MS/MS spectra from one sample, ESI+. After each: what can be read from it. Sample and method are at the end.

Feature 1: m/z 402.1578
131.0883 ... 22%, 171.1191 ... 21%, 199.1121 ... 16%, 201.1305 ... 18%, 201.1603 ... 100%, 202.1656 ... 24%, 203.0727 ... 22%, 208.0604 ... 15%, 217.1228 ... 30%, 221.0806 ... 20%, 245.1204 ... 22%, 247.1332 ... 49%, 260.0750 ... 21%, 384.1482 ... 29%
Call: Likely formula C18H27NO7S ([M+H]+, ion C18H28NO7S+). This scan alone may not settle the call. It comes off at 3.0 min.
Annotated peaks: 171.1191: C13H15+; 199.1121: C14H15O+; 201.1305: C11H21OS+; 203.0727: C12H11O3+; 208.0604: C10H10NO4+; 217.1228: C14H17O2+; 221.0806: C12H13O4+; 247.1332: C15H19O3+; 384.1482: C18H26NO6S+ loss of H2O

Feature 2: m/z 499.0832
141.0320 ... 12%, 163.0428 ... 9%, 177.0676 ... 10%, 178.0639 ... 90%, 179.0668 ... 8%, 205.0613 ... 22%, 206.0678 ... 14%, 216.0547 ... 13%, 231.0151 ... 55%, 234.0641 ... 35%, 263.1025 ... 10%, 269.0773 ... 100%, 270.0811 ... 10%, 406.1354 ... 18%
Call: Likely calcium adduct ion: CaC16H24N2O12Na+. It comes off at 3.0 min.

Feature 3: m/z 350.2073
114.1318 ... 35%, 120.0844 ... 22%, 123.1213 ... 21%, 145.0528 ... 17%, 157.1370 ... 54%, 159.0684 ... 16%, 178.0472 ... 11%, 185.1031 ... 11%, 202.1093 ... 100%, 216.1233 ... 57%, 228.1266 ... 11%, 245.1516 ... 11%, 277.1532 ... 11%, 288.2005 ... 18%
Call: Likely formula C18H27N3O4 ([M+H]+, ion C18H28N3O4+). This scan alone may not settle the call. It comes off at 3.1 min.
Annotated peaks: 145.0528: C9H7NO+•; 159.0684: C10H9NO+•; 202.1093: C9H16NO4+; 216.1233: C10H18NO4+; 228.1266: C14H16N2O+•; 245.1516: C11H21N2O4+

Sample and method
Source: Trachymyrmex septentrionalis fungus garden with Trichoderma
MS platform: impact
Treatment: Trichoderma sp. JKS1884
Material: fungus garden
Extract: dichloromethane-methanol 2:1
Title: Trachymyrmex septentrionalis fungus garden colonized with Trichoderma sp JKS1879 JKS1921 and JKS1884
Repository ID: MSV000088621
